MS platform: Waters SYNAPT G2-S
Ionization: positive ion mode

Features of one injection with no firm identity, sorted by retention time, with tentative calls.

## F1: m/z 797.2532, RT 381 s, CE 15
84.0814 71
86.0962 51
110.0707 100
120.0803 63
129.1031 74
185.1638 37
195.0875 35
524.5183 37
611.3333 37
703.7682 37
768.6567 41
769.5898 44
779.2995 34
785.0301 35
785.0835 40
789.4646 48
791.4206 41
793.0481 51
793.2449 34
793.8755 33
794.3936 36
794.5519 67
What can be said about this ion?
No confident formula. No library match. The spectrum may be mixed.

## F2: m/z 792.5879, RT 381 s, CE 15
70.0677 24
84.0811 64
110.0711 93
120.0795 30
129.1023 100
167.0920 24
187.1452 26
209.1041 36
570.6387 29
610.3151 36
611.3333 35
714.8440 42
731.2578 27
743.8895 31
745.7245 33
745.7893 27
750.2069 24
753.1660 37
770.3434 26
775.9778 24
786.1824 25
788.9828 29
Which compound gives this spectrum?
No confident formula. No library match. The spectrum may be mixed.

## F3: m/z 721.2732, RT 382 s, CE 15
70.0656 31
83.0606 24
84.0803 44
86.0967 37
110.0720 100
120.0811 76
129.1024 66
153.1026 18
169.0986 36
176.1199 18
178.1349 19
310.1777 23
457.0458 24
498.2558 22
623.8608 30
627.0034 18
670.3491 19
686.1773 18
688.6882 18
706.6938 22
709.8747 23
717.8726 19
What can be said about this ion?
No confident formula. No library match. The spectrum may be mixed.

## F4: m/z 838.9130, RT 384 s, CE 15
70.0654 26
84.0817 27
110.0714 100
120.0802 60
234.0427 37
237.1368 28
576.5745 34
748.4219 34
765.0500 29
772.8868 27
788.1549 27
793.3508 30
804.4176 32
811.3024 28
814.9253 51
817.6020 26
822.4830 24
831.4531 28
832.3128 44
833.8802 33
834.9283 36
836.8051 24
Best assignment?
No confident formula. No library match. The spectrum may be mixed.

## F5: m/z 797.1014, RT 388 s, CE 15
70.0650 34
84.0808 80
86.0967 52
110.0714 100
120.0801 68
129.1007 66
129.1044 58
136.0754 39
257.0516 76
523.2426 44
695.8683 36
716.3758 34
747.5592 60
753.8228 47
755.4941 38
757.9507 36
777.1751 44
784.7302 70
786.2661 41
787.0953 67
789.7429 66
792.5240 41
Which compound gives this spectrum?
No confident formula. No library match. The spectrum may be mixed.

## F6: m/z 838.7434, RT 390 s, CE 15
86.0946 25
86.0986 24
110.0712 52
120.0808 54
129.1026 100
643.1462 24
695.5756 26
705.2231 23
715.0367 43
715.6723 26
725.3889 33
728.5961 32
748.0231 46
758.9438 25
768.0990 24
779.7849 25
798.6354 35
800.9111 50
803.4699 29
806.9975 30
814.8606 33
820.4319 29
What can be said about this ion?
No confident formula. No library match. The spectrum may be mixed.

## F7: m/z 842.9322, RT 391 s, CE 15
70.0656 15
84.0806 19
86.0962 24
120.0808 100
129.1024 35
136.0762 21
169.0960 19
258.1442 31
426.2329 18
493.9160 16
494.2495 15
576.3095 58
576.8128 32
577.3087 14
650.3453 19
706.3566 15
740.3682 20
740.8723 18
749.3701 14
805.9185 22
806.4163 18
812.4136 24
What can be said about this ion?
No confident formula. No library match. The spectrum may be mixed.

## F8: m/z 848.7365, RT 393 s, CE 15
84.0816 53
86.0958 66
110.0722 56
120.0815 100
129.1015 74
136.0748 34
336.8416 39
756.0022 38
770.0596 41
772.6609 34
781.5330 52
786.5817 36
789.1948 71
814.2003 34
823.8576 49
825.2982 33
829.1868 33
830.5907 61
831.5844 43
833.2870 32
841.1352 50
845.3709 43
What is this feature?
Likely multiply charged ion. Another ion of the same compound would help confirm this. Confidence 0.90. The spectrum may be mixed.

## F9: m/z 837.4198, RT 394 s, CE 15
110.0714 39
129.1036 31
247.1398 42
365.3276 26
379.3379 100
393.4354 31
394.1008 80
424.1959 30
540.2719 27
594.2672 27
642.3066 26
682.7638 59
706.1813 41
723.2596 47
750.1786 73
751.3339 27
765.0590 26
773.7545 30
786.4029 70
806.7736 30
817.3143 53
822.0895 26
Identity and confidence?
No confident formula. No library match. The spectrum may be mixed.

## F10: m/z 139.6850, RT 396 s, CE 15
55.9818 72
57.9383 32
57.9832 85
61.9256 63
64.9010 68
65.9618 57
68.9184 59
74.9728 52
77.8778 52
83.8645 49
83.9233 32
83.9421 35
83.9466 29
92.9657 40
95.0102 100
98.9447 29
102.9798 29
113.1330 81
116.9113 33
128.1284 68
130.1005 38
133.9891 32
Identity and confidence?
No confident formula. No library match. The spectrum may be mixed.

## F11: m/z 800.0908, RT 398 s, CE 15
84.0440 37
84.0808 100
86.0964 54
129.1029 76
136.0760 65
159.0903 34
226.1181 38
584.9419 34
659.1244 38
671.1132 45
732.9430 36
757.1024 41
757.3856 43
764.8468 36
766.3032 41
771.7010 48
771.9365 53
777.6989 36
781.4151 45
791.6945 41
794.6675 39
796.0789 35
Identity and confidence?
No confident formula. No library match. The spectrum may be mixed.

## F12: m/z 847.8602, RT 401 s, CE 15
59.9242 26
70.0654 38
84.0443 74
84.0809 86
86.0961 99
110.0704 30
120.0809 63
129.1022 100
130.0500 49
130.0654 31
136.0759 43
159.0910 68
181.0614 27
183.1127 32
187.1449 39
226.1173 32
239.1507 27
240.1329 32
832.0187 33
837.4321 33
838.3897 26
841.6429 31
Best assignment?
No confident formula. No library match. The spectrum may be mixed.

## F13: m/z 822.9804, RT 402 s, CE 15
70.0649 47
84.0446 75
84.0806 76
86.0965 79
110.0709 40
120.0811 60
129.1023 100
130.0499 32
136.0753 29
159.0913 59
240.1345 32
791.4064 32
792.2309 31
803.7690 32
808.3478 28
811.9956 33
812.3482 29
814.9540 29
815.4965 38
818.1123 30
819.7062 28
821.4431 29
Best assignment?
No confident formula. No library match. The spectrum may be mixed.

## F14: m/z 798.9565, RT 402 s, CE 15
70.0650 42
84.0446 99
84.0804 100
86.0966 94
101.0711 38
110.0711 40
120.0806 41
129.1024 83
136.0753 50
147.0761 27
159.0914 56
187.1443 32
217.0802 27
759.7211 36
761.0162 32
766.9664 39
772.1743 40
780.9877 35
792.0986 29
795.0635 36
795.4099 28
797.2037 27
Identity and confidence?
No confident formula. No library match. The spectrum may be mixed.

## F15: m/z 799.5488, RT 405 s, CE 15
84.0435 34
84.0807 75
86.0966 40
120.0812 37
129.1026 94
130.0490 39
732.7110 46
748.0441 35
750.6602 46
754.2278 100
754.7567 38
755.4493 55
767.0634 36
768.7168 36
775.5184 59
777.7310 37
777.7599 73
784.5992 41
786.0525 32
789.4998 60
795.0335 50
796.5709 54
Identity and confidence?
No confident formula. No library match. The spectrum may be mixed.

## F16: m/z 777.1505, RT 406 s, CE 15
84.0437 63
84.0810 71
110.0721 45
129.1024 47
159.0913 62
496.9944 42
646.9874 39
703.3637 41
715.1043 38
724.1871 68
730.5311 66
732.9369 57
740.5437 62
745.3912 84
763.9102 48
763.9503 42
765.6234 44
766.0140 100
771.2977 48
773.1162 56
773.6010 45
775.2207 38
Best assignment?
No confident formula. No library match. The spectrum may be mixed.

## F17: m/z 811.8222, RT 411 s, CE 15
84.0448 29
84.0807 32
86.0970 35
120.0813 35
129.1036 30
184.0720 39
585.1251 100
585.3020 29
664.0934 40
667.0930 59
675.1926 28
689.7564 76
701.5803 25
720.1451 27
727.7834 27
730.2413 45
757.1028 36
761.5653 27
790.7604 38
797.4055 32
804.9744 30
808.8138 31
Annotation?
No confident formula. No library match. The spectrum may be mixed.

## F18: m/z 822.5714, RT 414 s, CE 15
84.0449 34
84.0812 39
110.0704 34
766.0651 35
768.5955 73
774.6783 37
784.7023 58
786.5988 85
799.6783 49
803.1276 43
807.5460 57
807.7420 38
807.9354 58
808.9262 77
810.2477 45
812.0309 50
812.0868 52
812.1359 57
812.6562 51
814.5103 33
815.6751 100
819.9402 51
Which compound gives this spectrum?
Neutral losses: HCl to 786.5988. No confident formula. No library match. The spectrum may be mixed.

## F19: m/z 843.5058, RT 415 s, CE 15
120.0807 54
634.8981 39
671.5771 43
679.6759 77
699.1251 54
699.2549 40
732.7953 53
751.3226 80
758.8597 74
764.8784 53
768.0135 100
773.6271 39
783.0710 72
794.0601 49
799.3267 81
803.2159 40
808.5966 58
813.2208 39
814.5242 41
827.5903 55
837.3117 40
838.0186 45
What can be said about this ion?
No confident formula. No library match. The spectrum may be mixed.

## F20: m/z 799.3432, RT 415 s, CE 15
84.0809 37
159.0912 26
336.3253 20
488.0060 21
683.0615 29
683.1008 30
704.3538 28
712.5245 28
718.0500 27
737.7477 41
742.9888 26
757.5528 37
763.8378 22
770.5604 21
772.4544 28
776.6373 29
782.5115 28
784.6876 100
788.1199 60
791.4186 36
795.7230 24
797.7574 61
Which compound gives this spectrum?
No confident formula. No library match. The spectrum may be mixed.

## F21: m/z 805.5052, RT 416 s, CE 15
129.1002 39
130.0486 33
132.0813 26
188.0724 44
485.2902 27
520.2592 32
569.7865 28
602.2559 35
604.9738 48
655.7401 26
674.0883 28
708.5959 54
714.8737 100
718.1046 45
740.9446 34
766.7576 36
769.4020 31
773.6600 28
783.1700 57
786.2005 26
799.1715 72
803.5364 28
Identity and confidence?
No confident formula. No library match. The spectrum may be mixed.

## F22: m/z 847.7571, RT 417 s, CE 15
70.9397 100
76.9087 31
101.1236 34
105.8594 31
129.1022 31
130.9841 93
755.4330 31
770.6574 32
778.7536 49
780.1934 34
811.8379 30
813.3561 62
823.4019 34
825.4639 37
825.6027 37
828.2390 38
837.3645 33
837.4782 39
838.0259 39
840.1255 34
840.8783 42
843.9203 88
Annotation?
No confident formula. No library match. The spectrum may be mixed.
